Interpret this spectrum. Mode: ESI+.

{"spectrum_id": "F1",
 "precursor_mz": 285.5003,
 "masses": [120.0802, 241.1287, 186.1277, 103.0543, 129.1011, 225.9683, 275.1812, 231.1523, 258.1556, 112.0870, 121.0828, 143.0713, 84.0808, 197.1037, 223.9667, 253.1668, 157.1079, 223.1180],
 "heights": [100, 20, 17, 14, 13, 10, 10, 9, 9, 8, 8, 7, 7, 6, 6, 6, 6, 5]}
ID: Low-mass fragments fit 84.0808 C5H10N+. No confident formula. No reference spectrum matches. Retention 3.4 min.

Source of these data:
Source given for the study: food metagenome
Mass spectrometer: maXis
Run details: extract: ethanol-water (19:1); method: C18 reverse phase UHPLC, ESI positive, Bruker maXis impact HD; setting: solid material, frozen; material: Mackerel_raw
Project: GFOP - Food - Beverage - Data set 1
